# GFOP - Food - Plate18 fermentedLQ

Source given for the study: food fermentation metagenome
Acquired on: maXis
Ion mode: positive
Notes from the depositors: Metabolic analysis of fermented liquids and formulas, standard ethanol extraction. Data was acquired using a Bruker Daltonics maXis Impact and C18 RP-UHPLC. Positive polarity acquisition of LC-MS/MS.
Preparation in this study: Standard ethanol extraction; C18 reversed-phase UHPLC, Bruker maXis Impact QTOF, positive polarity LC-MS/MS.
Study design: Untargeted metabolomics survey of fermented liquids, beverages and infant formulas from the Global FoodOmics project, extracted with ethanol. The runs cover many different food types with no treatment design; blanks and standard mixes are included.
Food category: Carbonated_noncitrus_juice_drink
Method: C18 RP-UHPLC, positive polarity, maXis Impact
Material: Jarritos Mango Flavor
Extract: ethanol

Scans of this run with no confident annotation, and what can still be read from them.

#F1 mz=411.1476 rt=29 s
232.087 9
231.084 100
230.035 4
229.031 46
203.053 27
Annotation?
Formula candidates: C21H23N4O3S+ (100% of fragment height). Mass differences fit C6H12O6 to 231.084.

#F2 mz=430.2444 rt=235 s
430.243 7 precursor
242.136 6
217.127 13
216.122 100 C10H18NO4+
159.066 35 C7H11O4+ (*CCOC(=O)CCC(=O)OC)
123.118 12
115.040 15 C5H7O3+ (*C(=O)CCC(=O)OC)
102.092 6 C5H12NO+
Annotation?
Likely COC(=O)CCC(=O)OCCN1C(C)(C)CC(OC(=O)CCC(=O)OC)CC1(C)C (C21H35NO8, [M+H]+). Likely class: Carboxylic acids and derivatives. Estimated probability 0.78.
Chance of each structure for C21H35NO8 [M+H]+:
  COC(=O)CCC(=O)OCCN1C(C)(C)CC(OC(=O)CCC(=O)OC)CC1(C)C 78%
  other 22%

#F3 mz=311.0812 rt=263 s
311.083 15 precursor
230.080 7
218.021 8
173.057 9
157.079 9
156.077 100 C6H10N3O2+ (*Nc1cc(OC)nc(OC)n1)
156.011 24 C6H6NO2S+ (*S(=O)(=O)c1ccc(N)cc1)
154.062 14 C6H8N3O2+ (*Nc1cc(OC)nc(OC)n1)
108.045 42 C6H6NO+
92.049 7 C6H6N+ (*c1ccc(N)cc1)
Annotation?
Likely Sulfadimethoxine, COc1cc(NS(=O)(=O)c2ccc(N)cc2)nc(OC)n1 (C12H14N4O4S, [M+H]+). Estimated probability 0.78.
Chance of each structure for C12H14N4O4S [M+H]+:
  Sulfadimethoxine, COc1cc(NS(=O)(=O)c2ccc(N)cc2)nc(OC)n1 78%
  sulphamoprine, COc1cc(OC)nc(NS(=O)(=O)c2ccc(N)cc2)n1 9%
  Sulfadoxine, COc1ncnc(NS(=O)(=O)c2ccc(N)cc2)c1OC 5%
  other 8%

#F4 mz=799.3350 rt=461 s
799.335 100 precursor
711.283 2
455.189 2
427.158 6
395.168 6
385.149 3
368.138 2
367.137 7
307.114 2 C14H20NaO6+
237.074 5
Identity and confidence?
Ion formula probably C36H56NaO18+. Estimated probability 0.74.

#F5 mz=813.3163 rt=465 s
813.315 100 precursor
753.288 2
725.262 3
455.189 2
428.158 2
427.154 8
409.148 4
279.085 2
219.061 4
169.051 8 C8H9O4+
What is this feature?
Likely formula C36H54O19 ([M+Na]+, ion C36H54NaO19+). Likely class: Organooxygen compounds. This scan alone may not settle the call. Estimated probability 0.86.

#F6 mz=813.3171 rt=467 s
813.315 100 precursor
753.299 3
725.270 3 C34H45O17+ (C2H9NaO2 lost)
427.160 11
409.151 4 C20H25O9+
251.055 2 C12H11O6+
239.090 3 C10H16NaO5+
197.079 4 C8H14NaO4+
191.031 4 C8H8NaO4+
109.028 3 C6H5O2+
What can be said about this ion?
Likely formula C36H54O19 ([M+Na]+, ion C36H54NaO19+). Estimated probability 0.88.

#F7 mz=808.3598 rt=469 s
427.158 30 C20H27O10+
409.146 21
387.165 15 C18H27O9+
268.128 15
267.121 58 C14H19O5+
239.092 65 C12H15O5+
219.063 30
197.081 100 C10H13O4+
169.050 69 C8H9O4+
109.030 32
Annotation?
Ion formula probably C36H58NO19+. This ion alone may not settle the call. Estimated probability 0.89.

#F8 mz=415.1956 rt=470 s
267.119 5
198.085 16
197.081 100 C10H13O4+
170.055 4
169.051 53
127.038 15 C6H7O3+
109.029 28 C6H5O2+
99.045 5 C5H7O2+
Identity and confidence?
Ion formula probably C20H31O9+. Estimated probability 0.76.

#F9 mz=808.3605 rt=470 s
427.156 23
409.147 17
387.165 13 C18H27O9+
267.124 34 C14H19O5+
239.091 55 C12H15O5+
219.064 15 C12H11O4+
197.081 100 C10H13O4+
169.049 52 C8H9O4+
127.039 18 C6H7O3+
109.030 33
Annotation?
Ion formula probably C36H58NO19+. This ion alone may not settle the call. Estimated probability 0.88.

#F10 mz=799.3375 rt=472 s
799.336 100 precursor
456.193 7
455.189 30
437.180 3
427.159 8
395.175 2
385.149 3
367.136 3 C16H24NaO8+
307.119 2 C16H19O6+
197.083 3
Best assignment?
[M+Na]+ of C36H56O18; a weak lead is CC(=O)OCC1OC(OC2(COC(C)=O)OC(COC(=O)C(C)C)C(OC(=O)C(C)C)C2OC(=O)C(C)C)C(O)C(OC(=O)C(C)C)C1OC(=O)C(C)C or something close to it. Likely class: Organooxygen compounds. Estimated probability 0.51.

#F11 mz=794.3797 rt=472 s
455.189 100 C22H31O10+
427.152 16 C27H23O5+
367.138 15 C18H23O8+
267.123 31 C14H19O5+
239.092 21 C12H15O5+
198.085 9
197.081 88 C10H13O4+
169.050 25 C8H9O4+
127.038 13 C6H7O3+
109.030 26
What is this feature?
[M+NH4]+ of C36H56O18; a weak lead is CC(=O)OCC1OC(OC2(COC(C)=O)OC(COC(=O)C(C)C)C(OC(=O)C(C)C)C2OC(=O)C(C)C)C(O)C(OC(=O)C(C)C)C1OC(=O)C(C)C or something close to it. This ion alone may not settle the call. Estimated probability 0.51.

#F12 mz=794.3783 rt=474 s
455.190 58 C22H31O10+
427.157 54
395.165 15 C27H23O3+
367.135 20 C28H17N+•
267.122 36 C14H19O5+
239.091 30 C12H15O5+
197.081 100 C10H13O4+
169.050 44 C8H9O4+
127.041 16
109.028 20 C6H5O2+
Best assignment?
Ion formula probably C36H60NO18+. This ion alone may not settle the call. Estimated probability 0.82.

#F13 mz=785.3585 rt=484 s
785.358 75 precursor
483.223 5
414.179 21
413.179 100
396.173 19
395.169 96
307.115 13 C14H20NaO6+
184.074 9
Annotation?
Likely formula C36H58O17 ([M+Na]+, ion C36H58NaO17+). Estimated probability 0.76.
Chance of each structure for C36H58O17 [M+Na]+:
  CC(C)C(=O)OCC1(OC2OC(CO)C(OC(=O)C(C)C)C(OC(=O)C(C)C)C2OC(=O)C(C)C)OC(CO)C(OC(=O)C(C)C)C1OC(=O)C(C)C 27%
  CCCC(=O)OCC1(OC2OC(CO)C(OC(=O)CCC)C(OC(=O)CCC)C2OC(=O)CCC)OC(CO)C(OC(=O)CCC)C1OC(=O)CCC 12%
  CC(C)C(=O)OCC1OC(OC2(COC(=O)C(C)C)OC(COC(=O)C(C)C)C(O)C2OC(=O)C(C)C)C(OC(=O)C(C)C)C(OC(=O)C(C)C)C1O (in silico) 3%
  other 58%

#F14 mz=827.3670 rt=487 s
827.368 100 precursor
644.011 3
455.188 9
413.177 3
395.169 4
268.127 2
237.074 4
219.068 2
203.053 2 C6H12NaO6+
197.081 3 C10H13O4+
What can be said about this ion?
Likely formula C38H60O18 ([M+Na]+, ion C38H60NaO18+). Estimated probability 0.71.
Chance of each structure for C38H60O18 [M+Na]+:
  CCCC(=O)OCC1OC(COC(=O)CCC)(OC2OC(CO)C(OC(=O)CCC)C(OC(=O)CCC)C2OC(=O)CCC)C(OC(C)=O)C1OC(=O)CCC 23%
  CC(=O)OCC1OC(OC2(CO)OC(COC(=O)C(C)C)C(OC(=O)C(C)C)C2OC(=O)C(C)C)C(OC(=O)C(C)C)C(OC(=O)C(C)C)C1OC(=O)C(C)C (in silico) 7%
  other 70%

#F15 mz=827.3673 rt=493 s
827.367 100 precursor
739.317 3
455.191 6
413.178 3
395.170 6
367.244 2
367.132 2
267.125 2
237.072 4 C10H14NaO5+
197.081 3 C10H13O4+
What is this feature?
Ion formula probably C38H60NaO18+. This scan alone may not settle the call. Estimated probability 0.72.
Chance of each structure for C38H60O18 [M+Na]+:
  CCCC(=O)OCC1OC(COC(=O)CCC)(OC2OC(CO)C(OC(=O)CCC)C(OC(=O)CCC)C2OC(=O)CCC)C(OC(C)=O)C1OC(=O)CCC 15%
  CC(=O)OCC1OC(OC2(CO)OC(COC(=O)C(C)C)C(OC(=O)C(C)C)C2OC(=O)C(C)C)C(OC(=O)C(C)C)C(OC(=O)C(C)C)C1OC(=O)C(C)C (in silico) 5%
  other 80%

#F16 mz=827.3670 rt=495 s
827.368 100 precursor
739.315 3
483.224 2 C24H35O10+
455.193 3 C22H31O10+
395.167 5 C18H28NaO8+
367.139 2
307.117 1
237.074 3 C10H14NaO5+
219.066 1 C12H11O4+
197.083 3
What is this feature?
Ion formula probably C38H60NaO18+. This scan alone may not settle the call. Estimated probability 0.72.
Chance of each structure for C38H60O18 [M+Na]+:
  CCCC(=O)OCC1OC(COC(=O)CCC)(OC2OC(CO)C(OC(=O)CCC)C(OC(=O)CCC)C2OC(=O)CCC)C(OC(C)=O)C1OC(=O)CCC 15%
  CC(=O)OCC1OC(OC2(CO)OC(COC(=O)C(C)C)C(OC(=O)C(C)C)C2OC(=O)C(C)C)C(OC(=O)C(C)C)C(OC(=O)C(C)C)C1OC(=O)C(C)C (in silico) 5%
  other 80%

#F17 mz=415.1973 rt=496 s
239.090 6
198.085 11
197.081 100 C10H13O4+
170.055 5
169.050 87 C8H9O4+
127.038 24 C6H7O3+
109.029 27 C6H5O2+
What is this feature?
Ion formula probably C20H31O9+. Estimated probability 0.76.

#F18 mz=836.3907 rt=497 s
455.191 24 C22H31O10+
437.179 20 C22H29O9+
427.158 23 C20H27O10+
415.195 15 C20H31O9+
267.124 44 C14H19O5+
239.091 82 C12H15O5+
219.063 16
197.081 100 C10H13O4+
169.050 72 C8H9O4+
109.029 26 C6H5O2+
What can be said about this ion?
[M+NH4]+ of C38H58O19; a weak lead is CC(=O)OCC1(OC2OC(COC(=O)C(C)C)C(OC(=O)C(C)C)C(OC(=O)C(C)C)C2OC(=O)C(C)C)OC(COC(=O)C(C)C)C(OC(C)=O)C1OC(C)=O or something close to it. Estimated probability 0.52.
Chance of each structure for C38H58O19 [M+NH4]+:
  CC(=O)OCC1OC(OC2(COC(C)=O)OC(COC(C)=O)C(OC(=O)C(C)C)C2OC(=O)C(C)C)C(OC(=O)C(C)C)C(OC(=O)C(C)C)C1OC(=O)C(C)C 30%
  CC(=O)OC1C(OC2(COC(=O)C(C)C)OC(COC(=O)C(C)C)C(OC(=O)C(C)C)C2OC(C)=O)OC(COC(=O)C(C)C)C(OC(=O)C(C)C)C1OC(C)=O 15%
  CC(=O)OCC1(OC2OC(COC(=O)C(C)C)C(OC(=O)C(C)C)C(OC(=O)C(C)C)C2OC(=O)C(C)C)OC(COC(=O)C(C)C)C(OC(C)=O)C1OC(C)=O 6%
  other 49%

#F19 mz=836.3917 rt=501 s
455.190 17 C22H31O10+
437.179 14 C22H29O9+
427.158 19 C20H27O10+
267.122 41 C14H19O5+
239.091 60 C12H15O5+
219.063 12
198.084 12
197.081 100 C10H13O4+
169.050 57 C8H9O4+
109.029 24 C6H5O2+
What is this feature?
[M+NH4]+ of C38H58O19; a weak lead is CC(=O)OCC1(OC2OC(COC(=O)C(C)C)C(OC(=O)C(C)C)C(OC(=O)C(C)C)C2OC(=O)C(C)C)OC(COC(=O)C(C)C)C(OC(C)=O)C1OC(C)=O or something close to it. Estimated probability 0.52.
Chance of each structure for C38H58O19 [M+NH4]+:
  CC(=O)OCC1OC(OC2(COC(C)=O)OC(COC(C)=O)C(OC(=O)C(C)C)C2OC(=O)C(C)C)C(OC(=O)C(C)C)C(OC(=O)C(C)C)C1OC(=O)C(C)C 30%
  CC(=O)OC1C(OC2(COC(=O)C(C)C)OC(COC(=O)C(C)C)C(OC(=O)C(C)C)C2OC(C)=O)OC(COC(=O)C(C)C)C(OC(=O)C(C)C)C1OC(C)=O 15%
  CC(=O)OCC1(OC2OC(COC(=O)C(C)C)C(OC(=O)C(C)C)C(OC(=O)C(C)C)C2OC(=O)C(C)C)OC(COC(=O)C(C)C)C(OC(C)=O)C1OC(C)=O 6%
  other 49%

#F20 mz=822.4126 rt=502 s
483.218 35
455.189 48 C22H31O10+
395.171 13 C20H27O8+
268.125 11
267.124 50 C14H19O5+
219.061 15
197.081 100 C10H13O4+
167.070 12 C9H11O3+
127.038 14
109.031 12
Identity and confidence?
Ion formula probably C38H64NO18+. Estimated probability 0.51.

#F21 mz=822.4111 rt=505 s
484.220 11 C23H34NO10+
483.220 100 C24H35O10+
455.189 67 C22H31O10+
395.168 32
367.138 15 C18H23O8+
285.134 9 C14H21O6+
267.123 38 C14H19O5+
239.090 12 C12H15O5+
197.081 77 C10H13O4+
109.028 15 C6H5O2+
What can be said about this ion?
Ion formula probably C38H64NO18+. Estimated probability 0.51.

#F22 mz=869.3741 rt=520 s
869.378 100 precursor
781.326 1
456.194 1
455.188 7
438.186 1
437.179 4
279.084 1 C12H16NaO6+
267.123 2 C14H19O5+
219.063 3 C10H12NaO4+
197.080 3 C10H13O4+
Which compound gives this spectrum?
[M+Na]+ of C40H62O19; a weak lead is CC(=O)OCC1(OC2OC(COC(=O)C(C)C)C(OC(=O)C(C)C)C(OC(=O)C(C)C)C2OC(C)=O)OC(COC(=O)C(C)C)C(OC(=O)C(C)C)C1OC(=O)C(C)C or something close to it. Estimated probability 0.52.
Chance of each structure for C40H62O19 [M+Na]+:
  Sucrose acetate isobutyrate, CC(=O)OCC1OC(OC2(COC(C)=O)OC(COC(=O)C(C)C)C(OC(=O)C(C)C)C2OC(=O)C(C)C)C(OC(=O)C(C)C)C(OC(=O)C(C)C)C1OC(=O)C(C)C 24%
  CC(=O)OCC1OC(OC2(COC(=O)C(C)C)OC(COC(C)=O)C(OC(=O)C(C)C)C2OC(=O)C(C)C)C(OC(=O)C(C)C)C(OC(=O)C(C)C)C1OC(=O)C(C)C 20%
  CC(=O)OCC1(OC2OC(COC(=O)C(C)C)C(OC(=O)C(C)C)C(OC(=O)C(C)C)C2OC(C)=O)OC(COC(=O)C(C)C)C(OC(=O)C(C)C)C1OC(=O)C(C)C 8%
  CCCC(=O)OCC1(OC2OC(COC(C)=O)C(OC(=O)CCC)C(OC(=O)CCC)C2OC(=O)CCC)OC(COC(C)=O)C(OC(=O)CCC)C1OC(=O)CCC 3%
  other 45%

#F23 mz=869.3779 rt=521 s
869.378 100 precursor
809.363 2 C40H57O17+ (H5NaO2 lost)
781.326 2
456.192 2
455.189 10
437.178 6
279.083 2 C12H16NaO6+
267.123 3 C14H19O5+
219.062 5 C10H12NaO4+
197.081 5 C10H13O4+
Annotation?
[M+Na]+ of C40H62O19; a weak lead is CC(=O)OCC1(OC2OC(COC(=O)C(C)C)C(OC(=O)C(C)C)C(OC(=O)C(C)C)C2OC(C)=O)OC(COC(=O)C(C)C)C(OC(=O)C(C)C)C1OC(=O)C(C)C or something close to it. Estimated probability 0.52.
Chance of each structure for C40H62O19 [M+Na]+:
  Sucrose acetate isobutyrate, CC(=O)OCC1OC(OC2(COC(C)=O)OC(COC(=O)C(C)C)C(OC(=O)C(C)C)C2OC(=O)C(C)C)C(OC(=O)C(C)C)C(OC(=O)C(C)C)C1OC(=O)C(C)C 24%
  CC(=O)OCC1OC(OC2(COC(=O)C(C)C)OC(COC(C)=O)C(OC(=O)C(C)C)C2OC(=O)C(C)C)C(OC(=O)C(C)C)C(OC(=O)C(C)C)C1OC(=O)C(C)C 20%
  CC(=O)OCC1(OC2OC(COC(=O)C(C)C)C(OC(=O)C(C)C)C(OC(=O)C(C)C)C2OC(C)=O)OC(COC(=O)C(C)C)C(OC(=O)C(C)C)C1OC(=O)C(C)C 8%
  CCCC(=O)OCC1(OC2OC(COC(C)=O)C(OC(=O)CCC)C(OC(=O)CCC)C2OC(=O)CCC)OC(COC(C)=O)C(OC(=O)CCC)C1OC(=O)CCC 3%
  other 45%

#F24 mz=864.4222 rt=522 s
455.189 30 C22H31O10+
437.178 21
415.196 14 C20H31O9+
268.123 10
267.122 56 C14H19O5+
239.091 31 C12H15O5+
219.065 12 C12H11O4+
197.081 100 C10H13O4+
169.050 18 C8H9O4+
109.028 15 C6H5O2+
Best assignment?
Ion formula probably C40H66NO19+. Estimated probability 0.89.

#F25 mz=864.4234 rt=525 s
455.188 19
415.197 12 C20H31O9+
268.126 11
267.123 69 C14H19O5+
239.092 32 C12H15O5+
219.063 12
198.085 11
197.081 100 C10H13O4+
169.050 31 C8H9O4+
109.029 21 C6H5O2+
Annotation?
[M+NH4]+ of C40H62O19; a weak lead is CC(=O)OCC1(OC2OC(COC(=O)C(C)C)C(OC(=O)C(C)C)C(OC(=O)C(C)C)C2OC(C)=O)OC(COC(=O)C(C)C)C(OC(=O)C(C)C)C1OC(=O)C(C)C or something close to it. Estimated probability 0.52.
Chance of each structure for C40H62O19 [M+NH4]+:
  Sucrose acetate isobutyrate, CC(=O)OCC1OC(OC2(COC(C)=O)OC(COC(=O)C(C)C)C(OC(=O)C(C)C)C2OC(=O)C(C)C)C(OC(=O)C(C)C)C(OC(=O)C(C)C)C1OC(=O)C(C)C 19%
  CC(=O)OCC1OC(OC2(COC(=O)C(C)C)OC(COC(C)=O)C(OC(=O)C(C)C)C2OC(=O)C(C)C)C(OC(=O)C(C)C)C(OC(=O)C(C)C)C1OC(=O)C(C)C 11%
  CC(=O)OCC1(OC2OC(COC(=O)C(C)C)C(OC(=O)C(C)C)C(OC(=O)C(C)C)C2OC(=O)C(C)C)OC(COC(=O)C(C)C)C(OC(=O)C(C)C)C1OC(C)=O 6%
  CC(=O)OCC1(OC2OC(COC(=O)C(C)C)C(OC(=O)C(C)C)C(OC(=O)C(C)C)C2OC(C)=O)OC(COC(=O)C(C)C)C(OC(=O)C(C)C)C1OC(=O)C(C)C 6%
  other 58%

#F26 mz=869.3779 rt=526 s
869.378 100 precursor
781.326 2
483.221 2
465.211 2
455.189 4
437.178 3
427.158 3
267.123 2 C14H19O5+
219.063 3 C10H12NaO4+
197.081 4 C10H13O4+
What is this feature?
[M+Na]+ of C40H62O19; a weak lead is CC(=O)OCC1(OC2OC(COC(=O)C(C)C)C(OC(=O)C(C)C)C(OC(=O)C(C)C)C2OC(C)=O)OC(COC(=O)C(C)C)C(OC(=O)C(C)C)C1OC(=O)C(C)C or something close to it. Estimated probability 0.52.
Chance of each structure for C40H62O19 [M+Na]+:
  Sucrose acetate isobutyrate, CC(=O)OCC1OC(OC2(COC(C)=O)OC(COC(=O)C(C)C)C(OC(=O)C(C)C)C2OC(=O)C(C)C)C(OC(=O)C(C)C)C(OC(=O)C(C)C)C1OC(=O)C(C)C 24%
  CC(=O)OCC1OC(OC2(COC(=O)C(C)C)OC(COC(C)=O)C(OC(=O)C(C)C)C2OC(=O)C(C)C)C(OC(=O)C(C)C)C(OC(=O)C(C)C)C1OC(=O)C(C)C 20%
  CC(=O)OCC1(OC2OC(COC(=O)C(C)C)C(OC(=O)C(C)C)C(OC(=O)C(C)C)C2OC(C)=O)OC(COC(=O)C(C)C)C(OC(=O)C(C)C)C1OC(=O)C(C)C 8%
  CCCC(=O)OCC1(OC2OC(COC(C)=O)C(OC(=O)CCC)C(OC(=O)CCC)C2OC(=O)CCC)OC(COC(C)=O)C(OC(=O)CCC)C1OC(=O)CCC 3%
  other 45%

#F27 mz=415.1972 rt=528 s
239.089 5
198.085 9
197.081 100 C10H13O4+
169.050 46 C8H9O4+
127.040 17 C6H7O3+
109.029 17 C6H5O2+
What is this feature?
Ion formula probably C20H31O9+. Estimated probability 0.76.

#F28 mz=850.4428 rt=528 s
484.236 11 C20H38NO12+
483.222 52 C24H35O10+
465.212 13 C24H33O9+
395.171 12 C20H27O8+
285.131 26
267.124 47 C14H19O5+
219.064 21 C12H11O4+
197.081 100 C10H13O4+
127.039 23 C6H7O3+
109.028 13 C6H5O2+
Which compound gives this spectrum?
Ion formula probably C40H68NO18+. Estimated probability 0.62.
Chance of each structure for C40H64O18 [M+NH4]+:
  CC(C)C(=O)OCC1OC(COC(=O)C(C)C)(OC2OC(CO)C(OC(=O)C(C)C)C(OC(=O)C(C)C)C2OC(=O)C(C)C)C(OC(=O)C(C)C)C1OC(=O)C(C)C 21%
  CC(C)C(=O)OCC1OC(OC2(COC(=O)C(C)C)OC(COC(=O)C(C)C)C(OC(=O)C(C)C)C2OC(=O)C(C)C)C(OC(=O)C(C)C)C(O)C1OC(=O)C(C)C 6%
  CC(C)C(=O)OCC1OC(OCC2OC(O)C(OC(=O)C(C)C)C(OC(=O)C(C)C)C2OC(=O)C(C)C)C(OC(=O)C(C)C)C(OC(=O)C(C)C)C1OC(=O)C(C)C 5%
  CC(C)C(=O)OCC1OC(OC2(COC(=O)C(C)C)OC(CO)C(OC(=O)C(C)C)C2OC(=O)C(C)C)C(OC(=O)C(C)C)C(OC(=O)C(C)C)C1OC(=O)C(C)C (in silico) 4%
  other 64%

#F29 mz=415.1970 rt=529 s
239.093 5
198.085 9
197.081 100 C10H13O4+
170.053 6
169.050 41 C8H9O4+
127.040 19
109.029 22 C6H5O2+
99.045 4 C5H7O2+
What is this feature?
Ion formula probably C20H31O9+. Estimated probability 0.76.

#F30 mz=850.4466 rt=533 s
484.220 9 C23H34NO10+
483.221 81 C24H35O10+
396.168 7
395.168 100 C20H27O8+
373.187 9 C18H29O8+
307.114 9
267.124 7 C14H19O5+
198.087 6
197.081 37 C10H13O4+
167.072 5
What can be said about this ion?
Ion formula probably C40H68NO18+. Estimated probability 0.62.
Chance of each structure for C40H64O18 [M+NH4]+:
  CC(C)C(=O)OCC1OC(COC(=O)C(C)C)(OC2OC(CO)C(OC(=O)C(C)C)C(OC(=O)C(C)C)C2OC(=O)C(C)C)C(OC(=O)C(C)C)C1OC(=O)C(C)C 21%
  CC(C)C(=O)OCC1OC(OC2(COC(=O)C(C)C)OC(COC(=O)C(C)C)C(OC(=O)C(C)C)C2OC(=O)C(C)C)C(OC(=O)C(C)C)C(O)C1OC(=O)C(C)C 6%
  CC(C)C(=O)OCC1OC(OCC2OC(O)C(OC(=O)C(C)C)C(OC(=O)C(C)C)C2OC(=O)C(C)C)C(OC(=O)C(C)C)C(OC(=O)C(C)C)C1OC(=O)C(C)C 5%
  CC(C)C(=O)OCC1OC(OC2(COC(=O)C(C)C)OC(CO)C(OC(=O)C(C)C)C2OC(=O)C(C)C)C(OC(=O)C(C)C)C(OC(=O)C(C)C)C1OC(=O)C(C)C (in silico) 4%
  other 64%
